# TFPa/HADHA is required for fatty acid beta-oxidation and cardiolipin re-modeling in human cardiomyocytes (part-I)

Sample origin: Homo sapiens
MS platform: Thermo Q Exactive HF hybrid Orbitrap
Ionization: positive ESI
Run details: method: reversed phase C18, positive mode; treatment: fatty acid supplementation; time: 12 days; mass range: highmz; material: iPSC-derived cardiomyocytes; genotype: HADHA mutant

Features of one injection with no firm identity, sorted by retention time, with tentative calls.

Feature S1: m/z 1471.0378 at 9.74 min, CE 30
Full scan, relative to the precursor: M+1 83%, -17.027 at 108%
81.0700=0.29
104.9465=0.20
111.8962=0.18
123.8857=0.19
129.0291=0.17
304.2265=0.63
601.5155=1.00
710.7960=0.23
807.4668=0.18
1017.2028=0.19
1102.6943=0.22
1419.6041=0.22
Main product ions: 1102.6943 C54H106NO17P2+, 304.2265 C19H30NO2+, 81.0700 C6H9+. Best ion formula, uncertain: C81H150NO17P2+. Much of the strong signal is not assigned to this ion.

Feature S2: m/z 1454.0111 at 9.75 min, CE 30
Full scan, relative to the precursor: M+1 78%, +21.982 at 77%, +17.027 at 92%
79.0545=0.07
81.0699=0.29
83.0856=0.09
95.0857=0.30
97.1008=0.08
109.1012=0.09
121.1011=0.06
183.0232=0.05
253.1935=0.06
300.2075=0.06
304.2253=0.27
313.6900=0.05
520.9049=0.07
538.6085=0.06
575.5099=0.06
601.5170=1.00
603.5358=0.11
Fragment formulas: 109.1012 C8H13+, 95.0857 C7H11+, 81.0699 C6H9+. Ion formula C81H147O17P2+; adduct and structure open. Much of the strong signal is not assigned to this ion.

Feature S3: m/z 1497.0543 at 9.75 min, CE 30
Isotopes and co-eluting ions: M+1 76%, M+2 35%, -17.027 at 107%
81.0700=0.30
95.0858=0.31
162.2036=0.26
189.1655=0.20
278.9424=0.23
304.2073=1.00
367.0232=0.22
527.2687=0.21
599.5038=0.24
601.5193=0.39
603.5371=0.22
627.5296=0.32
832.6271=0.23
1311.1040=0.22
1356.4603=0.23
Peaks explained: 1311.1040 C81H148NO11+, 95.0858 C7H11+, 81.0700 C6H9+. Best ion formula, uncertain: C83H152NO17P2+.

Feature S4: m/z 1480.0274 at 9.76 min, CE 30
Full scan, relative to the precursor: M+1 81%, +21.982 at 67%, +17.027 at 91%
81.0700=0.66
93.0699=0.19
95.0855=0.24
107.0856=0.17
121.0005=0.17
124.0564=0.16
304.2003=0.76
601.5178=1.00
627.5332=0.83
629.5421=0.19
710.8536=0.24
Fragments: 95.0855 C7H11+, 93.0699 C7H9+, 81.0700 C6H9+. Best ion formula, uncertain: C83H149O17P2+. Much of the strong signal is not assigned to this ion.

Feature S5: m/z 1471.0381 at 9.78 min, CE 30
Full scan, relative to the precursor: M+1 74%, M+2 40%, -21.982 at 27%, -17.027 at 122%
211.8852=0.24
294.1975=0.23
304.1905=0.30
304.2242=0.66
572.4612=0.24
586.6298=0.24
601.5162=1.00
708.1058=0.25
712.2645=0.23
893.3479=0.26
Best ion formula, uncertain: C81H150NO17P2+. Much of the strong signal is not assigned to this ion.

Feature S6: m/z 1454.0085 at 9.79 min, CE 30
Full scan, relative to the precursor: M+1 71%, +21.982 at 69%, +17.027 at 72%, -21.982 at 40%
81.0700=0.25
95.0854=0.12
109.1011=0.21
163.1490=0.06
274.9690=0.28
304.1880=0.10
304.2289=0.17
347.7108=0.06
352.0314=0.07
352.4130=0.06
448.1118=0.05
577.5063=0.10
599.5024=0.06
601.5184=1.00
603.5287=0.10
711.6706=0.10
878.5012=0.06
Best ion formula, uncertain: C81H147O17P2+. Much of the strong signal is not assigned to this ion.

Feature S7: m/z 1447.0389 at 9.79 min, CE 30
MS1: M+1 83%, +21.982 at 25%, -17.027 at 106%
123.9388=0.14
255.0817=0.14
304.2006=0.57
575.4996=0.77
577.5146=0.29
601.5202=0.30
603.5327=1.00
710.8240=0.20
Ion formula C79H150NO17P2+; adduct and structure open. Another ion of the same compound would help confirm this. Much of the strong signal is not assigned to this ion.

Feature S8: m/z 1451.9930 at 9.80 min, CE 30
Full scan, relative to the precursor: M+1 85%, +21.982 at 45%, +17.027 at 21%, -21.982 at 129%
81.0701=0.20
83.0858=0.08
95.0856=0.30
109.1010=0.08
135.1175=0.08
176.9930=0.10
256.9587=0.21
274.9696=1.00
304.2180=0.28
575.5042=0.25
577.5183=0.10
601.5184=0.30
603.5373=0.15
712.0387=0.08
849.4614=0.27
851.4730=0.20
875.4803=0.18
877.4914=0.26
Ion C79H146NaO17P2+, likely [M+Na]+ of C79H146O17P2; structure open. Another ion of the same compound would help confirm this. (p = 0.70)

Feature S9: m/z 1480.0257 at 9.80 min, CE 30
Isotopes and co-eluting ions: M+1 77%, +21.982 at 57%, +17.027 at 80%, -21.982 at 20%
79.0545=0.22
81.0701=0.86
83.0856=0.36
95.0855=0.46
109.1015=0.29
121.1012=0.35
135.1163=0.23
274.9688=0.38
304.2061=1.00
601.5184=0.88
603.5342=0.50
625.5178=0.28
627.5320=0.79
Assigned ions: 121.1012 C9H13+, 95.0855 C7H11+, 83.0856 C6H11+, 81.0701 C6H9+. Best ion formula, uncertain: C83H149O17P2+.

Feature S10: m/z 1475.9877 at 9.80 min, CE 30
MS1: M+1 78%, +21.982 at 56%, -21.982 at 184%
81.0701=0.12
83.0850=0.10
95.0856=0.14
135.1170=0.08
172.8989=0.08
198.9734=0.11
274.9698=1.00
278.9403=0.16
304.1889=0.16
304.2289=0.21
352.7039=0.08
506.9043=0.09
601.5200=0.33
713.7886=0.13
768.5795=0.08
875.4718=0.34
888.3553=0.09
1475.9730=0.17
Tentatively the lipid CL 72:6 (C81H146O17P2, [M+Na]+). This scan alone may not settle the call. (p = 0.54)

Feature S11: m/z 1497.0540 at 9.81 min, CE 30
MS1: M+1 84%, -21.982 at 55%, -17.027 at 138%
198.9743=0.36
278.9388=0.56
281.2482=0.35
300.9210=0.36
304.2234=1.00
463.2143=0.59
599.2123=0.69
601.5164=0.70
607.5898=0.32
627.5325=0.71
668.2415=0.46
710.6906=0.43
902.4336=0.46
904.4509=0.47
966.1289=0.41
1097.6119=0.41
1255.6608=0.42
Best ion formula, uncertain: C83H152NO17P2+. This scan alone may not settle the call.

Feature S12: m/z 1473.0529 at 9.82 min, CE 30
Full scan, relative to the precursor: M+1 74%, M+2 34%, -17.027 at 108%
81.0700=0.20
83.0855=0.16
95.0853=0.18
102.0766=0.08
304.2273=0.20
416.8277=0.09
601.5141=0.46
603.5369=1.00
Fragment formulas: 304.2273 C19H30NO2+, 95.0853 C7H11+, 83.0855 C6H11+, 81.0700 C6H9+. Ion formula C81H152NO17P2+; adduct and structure open. Much of the strong signal is not assigned to this ion.

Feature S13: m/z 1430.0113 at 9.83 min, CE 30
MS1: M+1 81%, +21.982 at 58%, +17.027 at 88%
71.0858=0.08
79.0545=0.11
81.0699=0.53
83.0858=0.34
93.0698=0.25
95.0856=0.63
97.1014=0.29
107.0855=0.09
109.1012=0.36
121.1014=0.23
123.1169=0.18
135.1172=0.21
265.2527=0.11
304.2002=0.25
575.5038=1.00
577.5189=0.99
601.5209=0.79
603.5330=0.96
Peaks explained: 109.1012 C8H13+, 95.0856 C7H11+, 83.0858 C6H11+, 81.0699 C6H9+. Ion formula C79H147O17P2+; adduct and structure open. Much of the strong signal is not assigned to this ion.

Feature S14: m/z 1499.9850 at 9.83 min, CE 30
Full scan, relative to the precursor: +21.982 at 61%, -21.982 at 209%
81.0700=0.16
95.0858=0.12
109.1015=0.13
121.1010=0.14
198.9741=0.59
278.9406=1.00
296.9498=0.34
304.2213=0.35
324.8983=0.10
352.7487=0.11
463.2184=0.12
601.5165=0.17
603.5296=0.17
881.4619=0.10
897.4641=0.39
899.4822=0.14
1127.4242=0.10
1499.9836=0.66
By mass alone: 121.1010 C9H13+, 109.1015 C8H13+, 81.0700 C6H9+.

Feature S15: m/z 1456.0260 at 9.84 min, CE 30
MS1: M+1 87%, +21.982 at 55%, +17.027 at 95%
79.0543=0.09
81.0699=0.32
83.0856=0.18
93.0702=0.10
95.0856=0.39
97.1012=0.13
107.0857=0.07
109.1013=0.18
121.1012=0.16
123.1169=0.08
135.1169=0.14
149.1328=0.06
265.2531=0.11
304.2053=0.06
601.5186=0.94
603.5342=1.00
Fragment formulas: 109.1013 C8H13+, 95.0856 C7H11+, 81.0699 C6H9+. Ion formula C81H149O17P2+; adduct and structure open. Much of the strong signal is not assigned to this ion.

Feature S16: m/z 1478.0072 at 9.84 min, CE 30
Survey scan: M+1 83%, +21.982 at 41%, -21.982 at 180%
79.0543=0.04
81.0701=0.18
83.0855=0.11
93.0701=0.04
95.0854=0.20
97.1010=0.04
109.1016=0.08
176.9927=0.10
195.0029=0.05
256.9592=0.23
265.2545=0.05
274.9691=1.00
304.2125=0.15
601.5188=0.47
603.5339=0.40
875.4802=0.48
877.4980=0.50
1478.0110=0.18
Main product ions: 274.9691 C3H10NaO9P2+, 256.9592 C3H8NaO8P2+, 176.9927 C3H7NaO5P+, 95.0854 C7H11+, 83.0855 C6H11+, 81.0701 C6H9+. Tentatively the lipid CL 72:5 (C81H148O17P2, [M+Na]+).

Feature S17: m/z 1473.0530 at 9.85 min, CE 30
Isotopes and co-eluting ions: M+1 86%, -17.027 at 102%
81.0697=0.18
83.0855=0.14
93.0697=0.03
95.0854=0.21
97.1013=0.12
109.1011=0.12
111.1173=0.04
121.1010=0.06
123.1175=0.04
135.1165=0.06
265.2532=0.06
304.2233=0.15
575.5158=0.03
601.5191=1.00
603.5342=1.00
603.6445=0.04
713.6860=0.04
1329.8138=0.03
Main product ions: 95.0854 C7H11+, 83.0855 C6H11+, 81.0697 C6H9+. Ion formula C81H152NO17P2+; adduct and structure open. Much of the strong signal is not assigned to this ion.

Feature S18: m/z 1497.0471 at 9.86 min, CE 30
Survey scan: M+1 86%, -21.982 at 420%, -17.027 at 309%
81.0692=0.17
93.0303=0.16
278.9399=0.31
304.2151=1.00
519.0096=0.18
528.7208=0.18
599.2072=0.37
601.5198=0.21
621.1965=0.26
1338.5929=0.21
Best ion formula, uncertain: C83H152NO17P2+. Class: Glycerophospholipids. This scan alone may not settle the call. (p = 0.75)

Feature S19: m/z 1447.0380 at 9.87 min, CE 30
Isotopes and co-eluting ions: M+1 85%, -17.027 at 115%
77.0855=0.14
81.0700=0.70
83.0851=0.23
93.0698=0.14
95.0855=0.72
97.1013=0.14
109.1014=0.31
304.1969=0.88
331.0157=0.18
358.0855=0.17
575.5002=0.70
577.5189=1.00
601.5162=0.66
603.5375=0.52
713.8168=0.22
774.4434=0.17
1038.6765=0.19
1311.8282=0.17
Best ion formula, uncertain: C79H150NO17P2+. This scan alone may not settle the call.

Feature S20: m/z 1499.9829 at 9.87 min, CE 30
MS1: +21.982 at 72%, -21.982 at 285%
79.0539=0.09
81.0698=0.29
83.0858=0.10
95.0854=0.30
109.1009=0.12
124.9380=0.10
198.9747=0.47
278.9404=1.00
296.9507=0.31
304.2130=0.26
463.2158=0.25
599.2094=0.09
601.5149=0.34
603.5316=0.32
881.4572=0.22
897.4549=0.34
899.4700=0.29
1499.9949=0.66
By mass alone: 109.1009 C8H13+, 95.0854 C7H11+, 81.0698 C6H9+.

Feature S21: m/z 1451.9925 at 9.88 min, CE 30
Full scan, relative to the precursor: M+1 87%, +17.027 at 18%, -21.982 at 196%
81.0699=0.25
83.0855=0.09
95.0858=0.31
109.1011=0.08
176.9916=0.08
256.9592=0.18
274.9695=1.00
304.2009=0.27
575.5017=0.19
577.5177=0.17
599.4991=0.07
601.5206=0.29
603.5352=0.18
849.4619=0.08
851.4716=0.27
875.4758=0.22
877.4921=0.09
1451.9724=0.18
Ion C79H146NaO17P2+, likely [M+Na]+ of C79H146O17P2; structure open. Another ion of the same compound would help confirm this. (p = 0.70)

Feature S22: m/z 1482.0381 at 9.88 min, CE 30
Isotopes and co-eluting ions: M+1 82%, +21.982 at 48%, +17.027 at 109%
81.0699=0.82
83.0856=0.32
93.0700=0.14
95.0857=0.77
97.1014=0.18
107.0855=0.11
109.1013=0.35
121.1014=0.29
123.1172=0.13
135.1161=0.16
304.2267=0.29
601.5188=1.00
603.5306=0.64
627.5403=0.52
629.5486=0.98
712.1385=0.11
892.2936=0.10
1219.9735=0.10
Peaks explained: 109.1013 C8H13+, 95.0857 C7H11+, 83.0856 C6H11+, 81.0699 C6H9+. Best ion formula, uncertain: C83H151O17P2+.

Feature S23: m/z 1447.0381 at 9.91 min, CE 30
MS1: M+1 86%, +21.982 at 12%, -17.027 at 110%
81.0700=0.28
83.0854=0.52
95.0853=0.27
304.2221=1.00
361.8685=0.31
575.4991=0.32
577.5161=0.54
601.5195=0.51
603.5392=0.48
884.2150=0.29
Peaks explained: 95.0853 C7H11+, 83.0854 C6H11+, 81.0700 C6H9+. Best ion formula, uncertain: C79H150NO17P2+.

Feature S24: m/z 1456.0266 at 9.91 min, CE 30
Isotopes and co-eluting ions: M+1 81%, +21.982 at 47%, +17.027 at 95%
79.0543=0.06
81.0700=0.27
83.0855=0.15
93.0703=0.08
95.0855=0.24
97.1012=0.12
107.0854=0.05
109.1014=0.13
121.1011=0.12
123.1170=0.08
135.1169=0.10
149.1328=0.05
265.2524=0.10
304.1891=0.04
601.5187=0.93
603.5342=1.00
Fragments: 95.0855 C7H11+, 83.0855 C6H11+, 81.0700 C6H9+. Ion formula C81H149O17P2+; adduct and structure open. Much of the strong signal is not assigned to this ion.

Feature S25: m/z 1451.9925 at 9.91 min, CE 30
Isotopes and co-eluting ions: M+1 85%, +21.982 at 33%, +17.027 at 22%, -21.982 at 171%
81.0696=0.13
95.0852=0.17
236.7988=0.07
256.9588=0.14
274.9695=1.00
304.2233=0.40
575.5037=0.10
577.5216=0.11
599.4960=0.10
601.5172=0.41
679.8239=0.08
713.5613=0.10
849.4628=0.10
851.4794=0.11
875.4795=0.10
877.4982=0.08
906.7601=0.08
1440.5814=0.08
Ion C79H146NaO17P2+, likely [M+Na]+ of C79H146O17P2; structure open. Another ion of the same compound would help confirm this. (p = 0.70)
